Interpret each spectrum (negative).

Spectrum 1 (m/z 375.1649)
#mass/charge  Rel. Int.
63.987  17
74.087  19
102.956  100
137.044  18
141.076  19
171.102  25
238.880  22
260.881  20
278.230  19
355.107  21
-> Ion formula probably C17H27O9-. This scan alone may not settle the call. Much of the strong signal is not assigned to this ion. The spectrum may be mixed. Eluted at 138 s. Energy setting: 35.

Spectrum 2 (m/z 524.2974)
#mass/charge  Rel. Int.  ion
78.958  16  O3P-
101.035  7
152.995  100  C3H6O5P-
328.693  8
428.967  8
437.266  80  C21H42O7P- (loss of C3H5NO2)
508.740  9
524.299  57  C24H47NO9P- (precursor)
-> Likely the lipid LPS 18:0 (C24H48NO9P, [M-H]-). (p = 0.84). Eluted at 138 s. Energy setting: 35.

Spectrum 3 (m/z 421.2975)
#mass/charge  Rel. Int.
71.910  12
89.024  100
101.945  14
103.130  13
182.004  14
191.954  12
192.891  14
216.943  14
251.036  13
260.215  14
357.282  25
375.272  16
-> Losses from the precursor: CH2O2 + H2O to 357.282. Eluted at 138 s. Energy setting: 35.

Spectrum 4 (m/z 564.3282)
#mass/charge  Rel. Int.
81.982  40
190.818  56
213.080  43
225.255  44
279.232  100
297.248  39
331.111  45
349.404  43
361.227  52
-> A weak lead: LPC 18:2, C26H50NO7P, [M+HCOO]-. Much of the strong signal is not assigned to this ion. Eluted at 139 s. Energy setting: 35.

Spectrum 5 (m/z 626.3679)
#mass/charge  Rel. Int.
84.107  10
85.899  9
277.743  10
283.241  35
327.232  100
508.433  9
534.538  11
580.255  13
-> Formula candidates: C36H52NO8- 0.20. Eluted at 140 s. Energy setting: 35.

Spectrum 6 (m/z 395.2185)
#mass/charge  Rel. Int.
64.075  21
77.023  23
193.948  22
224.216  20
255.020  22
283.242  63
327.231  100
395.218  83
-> Formula candidates: C25H31O4- 0.29. Eluted at 140 s. Energy setting: 35.

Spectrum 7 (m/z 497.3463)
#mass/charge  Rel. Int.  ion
75.034  25
87.879  25
125.097  54  C8H13O-
148.044  25
253.216  100  C16H29O2-
397.369  25  C25H49O3- (loss of C3O4)
497.348  47  C28H49O7- (precursor)
-> Ion formula probably C28H49O7-. Eluted at 140 s. Energy setting: 35.

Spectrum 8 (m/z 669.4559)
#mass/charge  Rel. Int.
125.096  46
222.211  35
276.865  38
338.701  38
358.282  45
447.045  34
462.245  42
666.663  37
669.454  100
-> The ion is C37H65O10-. This scan alone may not settle the call. Much of the strong signal is not assigned to this ion. Eluted at 141 s. Energy setting: 35.

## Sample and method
Sample origin: Homo sapiens
MS platform: Obitrap ID-X Tribrid
Study design: Human tibial bone from four body donors was sampled fresh and again after skeletonisation outdoors at several post-mortem intervals. Metabolomics and lipidomics were run to find markers that separate fresh from decomposed bone and estimate the post-mortem interval.
Method: HILIC, negative ESI, metabolomics
Clinical group: deceased body donor
Material: tibial bone
Decomposition stage: Fresh
Time: 2-10 days (fresh, pre-placement)
Dataset: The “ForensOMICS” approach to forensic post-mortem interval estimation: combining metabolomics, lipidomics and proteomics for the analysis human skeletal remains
